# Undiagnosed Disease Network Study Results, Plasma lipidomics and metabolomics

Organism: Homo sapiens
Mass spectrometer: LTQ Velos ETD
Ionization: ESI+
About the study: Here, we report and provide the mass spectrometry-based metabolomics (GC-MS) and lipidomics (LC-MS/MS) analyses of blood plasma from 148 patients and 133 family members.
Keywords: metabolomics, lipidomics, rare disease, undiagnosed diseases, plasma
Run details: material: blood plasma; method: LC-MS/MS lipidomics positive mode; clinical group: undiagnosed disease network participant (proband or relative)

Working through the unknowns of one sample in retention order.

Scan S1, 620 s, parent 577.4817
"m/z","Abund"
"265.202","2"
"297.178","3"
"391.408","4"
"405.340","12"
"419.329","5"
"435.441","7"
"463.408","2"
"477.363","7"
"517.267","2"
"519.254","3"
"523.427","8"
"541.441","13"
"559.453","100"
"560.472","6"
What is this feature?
Composition C36H65O5+; not identified further. A better scan would help confirm this. Much of the strong signal is not assigned to this ion.

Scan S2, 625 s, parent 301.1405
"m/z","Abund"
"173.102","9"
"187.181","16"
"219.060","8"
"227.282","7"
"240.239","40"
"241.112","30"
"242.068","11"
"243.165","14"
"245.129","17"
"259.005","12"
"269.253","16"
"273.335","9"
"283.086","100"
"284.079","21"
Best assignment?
Composition C16H22NaO4+; not identified further. Another ion of the same compound would help confirm this. Much of the strong signal is not assigned to this ion.

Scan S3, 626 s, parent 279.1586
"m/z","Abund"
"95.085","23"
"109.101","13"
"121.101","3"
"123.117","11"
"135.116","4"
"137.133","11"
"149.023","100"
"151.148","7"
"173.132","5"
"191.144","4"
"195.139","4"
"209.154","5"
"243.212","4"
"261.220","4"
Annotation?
Likely formula C16H22O4 ([M+H]+, ion C16H23O4+).
Peak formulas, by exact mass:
- 209.154 = C13H21O2+ (C3H2O2 lost)
- 195.139 = C12H19O2+ (C4H4O2 lost)
- 191.144 = C13H19O+ (C3H4O3 lost)
- 173.132 = C13H17+
- 151.148 = C11H19+
- 149.023 = C8H5O3+
- 137.133 = C10H17+
- 123.117 = C9H15+
- 109.101 = C8H13+
- 95.085 = C7H11+
Possible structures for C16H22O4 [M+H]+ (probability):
- Dibutyl phthalate, CCCCOC(=O)c1ccccc1C(=O)OCCCC, p=30%
- Diisobutyl phthalate, CC(C)COC(=O)c1ccccc1C(=O)OCC(C)C, p=7%
- MEHP, CCCCC(CC)COC(=O)c1ccccc1C(=O)O, p=5%
- none of these, p=58%

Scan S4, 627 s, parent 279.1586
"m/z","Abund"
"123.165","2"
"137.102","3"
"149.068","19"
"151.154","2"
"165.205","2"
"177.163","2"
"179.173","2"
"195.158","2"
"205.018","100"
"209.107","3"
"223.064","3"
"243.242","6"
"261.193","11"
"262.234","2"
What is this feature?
Composition C16H23O4+; not identified further. A better scan would help confirm this. Much of the strong signal is not assigned to this ion.

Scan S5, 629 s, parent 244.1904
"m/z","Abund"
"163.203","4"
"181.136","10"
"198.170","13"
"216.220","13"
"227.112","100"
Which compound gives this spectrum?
Ion formula probably C13H26NO3+. A better scan would help confirm this. Much of the strong signal is not assigned to this ion.

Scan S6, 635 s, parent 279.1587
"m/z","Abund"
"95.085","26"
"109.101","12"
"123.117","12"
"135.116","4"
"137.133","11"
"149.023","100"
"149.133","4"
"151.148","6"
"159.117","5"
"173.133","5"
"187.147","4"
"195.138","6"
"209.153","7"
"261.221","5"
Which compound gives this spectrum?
Likely formula C16H22O4 ([M+H]+, ion C16H23O4+). Class: Benzene and substituted derivatives.
Peak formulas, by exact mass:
- 209.153 = C13H21O2+ (C3H2O2 lost)
- 195.138 = C12H19O2+ (C4H4O2 lost)
- 173.133 = C13H17+
- 159.117 = C12H15+
- 151.148 = C11H19+
- 149.133 = C11H17+
- 149.023 = C8H5O3+
- 137.133 = C10H17+
- 123.117 = C9H15+
- 109.101 = C8H13+
- 95.085 = C7H11+
Possible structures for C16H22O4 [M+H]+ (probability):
- Dibutyl phthalate, CCCCOC(=O)c1ccccc1C(=O)OCCCC, p=30%
- Diisobutyl phthalate, CC(C)COC(=O)c1ccccc1C(=O)OCC(C)C, p=10%
- MEHP, CCCCC(CC)COC(=O)c1ccccc1C(=O)O, p=4%
- none of these, p=56%

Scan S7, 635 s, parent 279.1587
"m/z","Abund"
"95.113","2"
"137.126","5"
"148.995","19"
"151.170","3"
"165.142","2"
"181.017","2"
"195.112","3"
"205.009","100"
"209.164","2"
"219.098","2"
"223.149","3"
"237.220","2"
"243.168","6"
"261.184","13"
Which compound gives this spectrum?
Composition C16H23O4+; not identified further. A better scan would help confirm this. Much of the strong signal is not assigned to this ion.

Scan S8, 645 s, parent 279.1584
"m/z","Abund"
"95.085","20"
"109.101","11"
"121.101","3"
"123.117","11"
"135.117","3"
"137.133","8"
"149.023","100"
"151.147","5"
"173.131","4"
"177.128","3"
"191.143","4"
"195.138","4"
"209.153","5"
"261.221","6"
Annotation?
Likely formula C16H22O4 ([M+H]+, ion C16H23O4+).
Peak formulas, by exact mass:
- 209.153 = C13H21O2+ (C3H2O2 lost)
- 195.138 = C12H19O2+ (C4H4O2 lost)
- 173.131 = C13H17+
- 151.147 = C11H19+
- 149.023 = C8H5O3+
- 137.133 = C10H17+
- 123.117 = C9H15+
- 109.101 = C8H13+
- 95.085 = C7H11+
Possible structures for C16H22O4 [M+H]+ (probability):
- Dibutyl phthalate, CCCCOC(=O)c1ccccc1C(=O)OCCCC, p=30%
- Diisobutyl phthalate, CC(C)COC(=O)c1ccccc1C(=O)OCC(C)C, p=7%
- MEHP, CCCCC(CC)COC(=O)c1ccccc1C(=O)O, p=5%
- none of these, p=58%
